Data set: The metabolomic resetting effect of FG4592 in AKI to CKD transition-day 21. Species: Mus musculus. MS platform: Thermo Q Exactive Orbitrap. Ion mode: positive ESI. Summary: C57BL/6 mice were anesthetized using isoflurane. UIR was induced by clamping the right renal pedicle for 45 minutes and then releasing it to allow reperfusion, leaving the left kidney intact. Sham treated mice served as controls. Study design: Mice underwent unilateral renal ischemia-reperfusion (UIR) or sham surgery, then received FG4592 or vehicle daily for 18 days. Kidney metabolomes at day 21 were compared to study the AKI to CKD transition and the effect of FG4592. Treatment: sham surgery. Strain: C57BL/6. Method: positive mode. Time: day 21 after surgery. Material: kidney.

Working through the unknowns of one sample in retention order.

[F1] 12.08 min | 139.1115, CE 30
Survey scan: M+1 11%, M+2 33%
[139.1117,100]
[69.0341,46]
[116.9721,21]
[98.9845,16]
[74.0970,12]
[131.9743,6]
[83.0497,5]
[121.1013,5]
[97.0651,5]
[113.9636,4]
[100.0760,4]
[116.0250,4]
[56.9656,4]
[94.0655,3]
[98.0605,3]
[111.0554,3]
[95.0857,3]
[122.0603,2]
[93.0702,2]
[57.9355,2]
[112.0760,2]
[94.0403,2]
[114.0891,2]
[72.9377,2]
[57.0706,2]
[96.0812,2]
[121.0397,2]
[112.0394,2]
Likely formula C9H14O ([M+H]+, ion C9H15O+). Confidence 0.75.
Assigned peaks: 69.0341 C4H5O+ (loss of C5H10); 83.0497 C5H7O+ (loss of C4H8); 93.0702 C7H9+ (loss of C2H6O); 95.0857 C7H11+ (loss of C2H4O); 97.0651 C6H9O+ (loss of C3H6); 121.1013 C9H13+ (loss of H2O); 139.1117 C9H15O+ precursor
Candidates for C9H14O [M+H]+, with the chance of each: Isophorone, CC1=CC(=O)CC(C)(C)C1 0.28; 3,4,5-trimethylcyclohex-2-en-1-one, CC1=CC(=O)CC(C)C1C 0.06; 5-ethyl-3-methylcyclohex-2-en-1-one, CCC1CC(=O)C=C(C)C1 0.03; nona-1,3-dien-1-one, CCCCCC=CC=C=O 0.03; other 0.60

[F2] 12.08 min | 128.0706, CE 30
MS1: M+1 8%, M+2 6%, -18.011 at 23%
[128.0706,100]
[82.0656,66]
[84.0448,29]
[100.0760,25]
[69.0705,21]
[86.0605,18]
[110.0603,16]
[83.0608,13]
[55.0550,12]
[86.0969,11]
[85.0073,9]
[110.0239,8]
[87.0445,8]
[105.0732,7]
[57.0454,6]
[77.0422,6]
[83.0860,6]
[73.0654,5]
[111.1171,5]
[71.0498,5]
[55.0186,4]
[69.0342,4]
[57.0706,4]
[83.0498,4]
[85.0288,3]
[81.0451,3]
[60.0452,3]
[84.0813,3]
Best ion formula, uncertain: C6H10NO2+. Confidence 0.81.
Assigned peaks: 55.0186 C3H3O+ (loss of C3H7NO); 55.0550 C4H7+ (loss of C2H3NO2); 57.0706 C4H9+ (loss of C2HNO2); 60.0452 C2H6NO+ (loss of C4H4O); 69.0342 C4H5O+ (loss of C2H5NO); 69.0705 C5H9+ (loss of CHNO2); 71.0498 C4H7O+ (loss of C2H3NO); 73.0654 C4H9O+ (loss of C2HNO); 82.0656 C5H8N+ (loss of CH2O2); 83.0498 C5H7O+ (loss of CH3NO); 84.0448 C4H6NO+ (loss of C2H4O); 84.0813 C5H10N+ (loss of CO2); 85.0288 C4H5O2+ (loss of C2H5N); 86.0605 C4H8NO+ (loss of C2H2O); 87.0445 C4H7O2+ (loss of C2H3N); 100.0760 C5H10NO+ (loss of CO); 110.0603 C6H8NO+ (loss of H2O); 128.0706 C6H10NO2+ precursor

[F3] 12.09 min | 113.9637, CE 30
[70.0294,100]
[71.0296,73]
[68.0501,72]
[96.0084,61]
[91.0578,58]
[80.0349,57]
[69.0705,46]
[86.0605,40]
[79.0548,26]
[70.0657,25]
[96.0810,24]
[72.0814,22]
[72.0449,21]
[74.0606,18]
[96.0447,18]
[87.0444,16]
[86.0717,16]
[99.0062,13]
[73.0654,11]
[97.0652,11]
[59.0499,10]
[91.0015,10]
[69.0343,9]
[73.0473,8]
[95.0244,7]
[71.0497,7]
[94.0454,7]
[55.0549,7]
No annotation. The spectrum may be mixed.

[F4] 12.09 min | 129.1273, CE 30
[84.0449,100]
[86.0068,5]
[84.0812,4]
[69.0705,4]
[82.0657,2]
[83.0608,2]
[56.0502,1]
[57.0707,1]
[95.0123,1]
Best ion formula, uncertain: C8H17O+. Another ion of the same compound would help confirm this. Much of the strong signal is not assigned to this ion. The spectrum may be mixed.

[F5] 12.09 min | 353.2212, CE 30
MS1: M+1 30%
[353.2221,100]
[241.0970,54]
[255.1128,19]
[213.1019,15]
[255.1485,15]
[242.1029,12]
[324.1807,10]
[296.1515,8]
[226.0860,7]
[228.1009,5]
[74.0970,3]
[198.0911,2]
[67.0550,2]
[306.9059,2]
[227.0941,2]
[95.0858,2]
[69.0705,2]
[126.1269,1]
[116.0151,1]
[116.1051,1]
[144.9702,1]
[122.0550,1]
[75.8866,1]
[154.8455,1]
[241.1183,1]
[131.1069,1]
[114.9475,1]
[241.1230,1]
Best ion formula, uncertain: C22H29N2O2+. Confidence 0.51.
Assigned peaks: 74.0970 C4H12N+; 213.1019 C13H13N2O+; 226.0860 C14H12NO2+; 241.0970 C14H13N2O2+; 255.1128 C15H15N2O2+ (loss of C7H14); 296.1515 C18H20N2O2+•; 353.2221 C22H29N2O2+ precursor

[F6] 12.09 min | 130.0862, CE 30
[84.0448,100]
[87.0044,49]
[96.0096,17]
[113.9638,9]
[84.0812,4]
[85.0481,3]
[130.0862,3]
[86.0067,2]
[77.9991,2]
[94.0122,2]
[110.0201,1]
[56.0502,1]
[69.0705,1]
Best ion formula, uncertain: C6H12NO2+. This spectrum alone may not be enough to confirm it. Confidence 0.84. The spectrum may be mixed.
Assigned peaks: 84.0448 C4H6NO+ (loss of C2H6O); 130.0862 C6H12NO2+ precursor
Candidates for C6H11NO2 [M+H]+, with the chance of each: Pipecolic acid, O=C(O)C1CCCCN1 0.47; other 0.53

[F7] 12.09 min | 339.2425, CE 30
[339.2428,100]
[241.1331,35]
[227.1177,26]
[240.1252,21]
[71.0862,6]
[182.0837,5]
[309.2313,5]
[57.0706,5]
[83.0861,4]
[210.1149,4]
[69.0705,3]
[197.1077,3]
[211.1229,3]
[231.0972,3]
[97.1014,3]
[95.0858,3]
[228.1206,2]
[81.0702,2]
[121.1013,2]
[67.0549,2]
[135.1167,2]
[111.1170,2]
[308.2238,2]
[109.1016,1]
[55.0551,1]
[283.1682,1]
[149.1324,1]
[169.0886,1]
Best ion formula, uncertain: C22H31N2O+. Confidence 0.81.
Assigned peaks: 57.0706 C4H9+; 67.0549 C5H7+; 69.0705 C5H9+; 71.0862 C5H11+; 81.0702 C6H9+; 83.0861 C6H11+; 95.0858 C7H11+; 97.1014 C7H13+; 109.1016 C8H13+; 111.1170 C8H15+; 121.1013 C9H13+; 135.1167 C10H15+; 182.0837 C12H10N2+•; 197.1077 C13H13N2+; 210.1149 C14H14N2+•; 211.1229 C14H15N2+; 227.1177 C14H15N2O+; 240.1252 C15H16N2O+•; 241.1331 C15H17N2O+ (loss of C7H14); 339.2428 C22H31N2O+ precursor

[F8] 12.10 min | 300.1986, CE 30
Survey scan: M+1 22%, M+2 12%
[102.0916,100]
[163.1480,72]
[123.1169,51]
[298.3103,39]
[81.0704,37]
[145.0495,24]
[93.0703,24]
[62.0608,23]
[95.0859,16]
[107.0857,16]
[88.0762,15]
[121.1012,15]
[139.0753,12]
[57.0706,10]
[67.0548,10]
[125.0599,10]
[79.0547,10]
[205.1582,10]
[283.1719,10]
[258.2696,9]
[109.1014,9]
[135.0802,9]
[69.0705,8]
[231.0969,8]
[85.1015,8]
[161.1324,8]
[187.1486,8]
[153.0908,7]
Best ion formula, uncertain: C16H30NO2S+. Confidence 0.59.
Assigned peaks: 57.0706 C4H9+; 62.0608 C2H8NO+; 67.0548 C5H7+; 69.0705 C5H9+; 79.0547 C6H7+; 81.0704 C6H9+; 85.1015 C6H13+; 88.0762 C4H10NO+; 93.0703 C7H9+; 95.0859 C7H11+; 102.0916 C5H12NO+; 107.0857 C8H11+; 109.1014 C8H13+; 121.1012 C9H13+; 123.1169 C9H15+; 125.0599 C7H9O2+; 135.0802 C9H11O+; 139.0753 C8H11O2+; 153.0908 C9H13O2+; 161.1324 C12H17+; 163.1480 C12H19+; 187.1486 C14H19+; 205.1582 C14H21O+ (loss of C2H9NOS)

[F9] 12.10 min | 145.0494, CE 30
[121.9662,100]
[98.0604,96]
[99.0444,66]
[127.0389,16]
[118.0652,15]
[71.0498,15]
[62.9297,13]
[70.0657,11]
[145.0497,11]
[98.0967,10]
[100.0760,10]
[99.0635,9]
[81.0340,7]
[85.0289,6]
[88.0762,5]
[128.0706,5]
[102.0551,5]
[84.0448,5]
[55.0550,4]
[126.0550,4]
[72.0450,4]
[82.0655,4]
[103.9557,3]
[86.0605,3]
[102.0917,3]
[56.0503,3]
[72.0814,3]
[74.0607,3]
Losses from the precursor: CH2O2 to 99.0444. Low-mass fragments fit 127.0389 C6H7O3+, 99.0444 C5H7O2+, 85.0289 C4H5O2+, 81.0340 C5H5O+, 71.0498 C4H7O+. The spectrum may be mixed.

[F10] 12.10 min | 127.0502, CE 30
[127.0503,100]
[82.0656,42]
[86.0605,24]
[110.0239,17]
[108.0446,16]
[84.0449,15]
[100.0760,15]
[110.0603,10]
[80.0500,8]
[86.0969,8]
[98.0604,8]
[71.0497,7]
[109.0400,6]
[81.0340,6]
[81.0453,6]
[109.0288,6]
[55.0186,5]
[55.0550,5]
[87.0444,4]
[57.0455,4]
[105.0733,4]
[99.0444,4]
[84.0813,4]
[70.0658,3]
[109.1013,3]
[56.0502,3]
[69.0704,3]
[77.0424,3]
Likely formula C5H6N2O2 ([M+H]+, ion C5H7N2O2+). The spectrum may be mixed.

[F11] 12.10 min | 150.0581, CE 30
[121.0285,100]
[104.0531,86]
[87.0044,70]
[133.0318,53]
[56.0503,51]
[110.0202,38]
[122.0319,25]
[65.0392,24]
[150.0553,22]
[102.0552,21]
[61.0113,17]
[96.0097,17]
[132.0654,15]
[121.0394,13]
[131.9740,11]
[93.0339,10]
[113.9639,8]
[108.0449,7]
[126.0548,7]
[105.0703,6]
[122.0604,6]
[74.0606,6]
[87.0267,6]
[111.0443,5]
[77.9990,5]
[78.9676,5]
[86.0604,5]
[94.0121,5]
Losses from the precursor: NH3 to 133.0318, CH2O2 to 104.0531. Low-mass fragments fit 102.0552 C4H8NO2+, 74.0606 C3H8NO+. The spectrum may be mixed.

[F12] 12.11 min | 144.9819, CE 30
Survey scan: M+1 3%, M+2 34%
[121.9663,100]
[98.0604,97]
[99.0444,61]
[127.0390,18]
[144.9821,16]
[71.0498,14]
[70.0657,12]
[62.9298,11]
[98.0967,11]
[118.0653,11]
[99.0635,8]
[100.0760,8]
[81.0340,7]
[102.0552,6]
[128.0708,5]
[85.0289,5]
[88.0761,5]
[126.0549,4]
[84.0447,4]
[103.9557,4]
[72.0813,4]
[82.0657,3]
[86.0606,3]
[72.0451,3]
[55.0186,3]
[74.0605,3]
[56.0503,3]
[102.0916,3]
No confident match or formula.

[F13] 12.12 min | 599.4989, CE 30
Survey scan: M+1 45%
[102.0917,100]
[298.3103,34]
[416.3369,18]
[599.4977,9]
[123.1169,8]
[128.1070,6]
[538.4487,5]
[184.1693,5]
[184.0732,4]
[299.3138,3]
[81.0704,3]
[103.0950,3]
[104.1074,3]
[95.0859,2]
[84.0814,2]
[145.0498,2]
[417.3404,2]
Ranked ion formulas (unconfirmed): C34H67N2O6+, score 0.89. Under C34H67N2O6+: fragments: 538.4487 C32H60NO5+, 416.3369 C23H46NO5+, 298.3103 C19H40NO+, 184.1693 C11H22NO+, 128.1070 C7H14NO+, 123.1169 C9H15+, 102.0917 C5H12NO+.

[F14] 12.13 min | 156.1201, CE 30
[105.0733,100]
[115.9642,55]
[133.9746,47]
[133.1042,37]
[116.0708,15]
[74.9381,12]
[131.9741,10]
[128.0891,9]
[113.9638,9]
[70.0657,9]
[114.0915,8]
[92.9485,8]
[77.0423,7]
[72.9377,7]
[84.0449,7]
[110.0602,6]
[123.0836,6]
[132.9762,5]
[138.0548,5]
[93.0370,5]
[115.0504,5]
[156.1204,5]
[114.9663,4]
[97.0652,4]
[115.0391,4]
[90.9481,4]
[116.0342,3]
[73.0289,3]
No confident match or formula. The spectrum may be mixed.

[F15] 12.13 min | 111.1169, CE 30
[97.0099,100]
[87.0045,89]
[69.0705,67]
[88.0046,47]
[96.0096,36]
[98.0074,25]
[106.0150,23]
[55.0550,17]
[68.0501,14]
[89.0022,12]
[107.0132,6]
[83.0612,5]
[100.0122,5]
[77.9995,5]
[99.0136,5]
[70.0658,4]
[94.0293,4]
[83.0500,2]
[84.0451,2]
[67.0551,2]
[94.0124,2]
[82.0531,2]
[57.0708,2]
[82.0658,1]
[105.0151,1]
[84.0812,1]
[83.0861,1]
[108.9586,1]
Best ion formula, uncertain: C8H15+. Much of the strong signal is not assigned to this ion. The spectrum may be mixed.
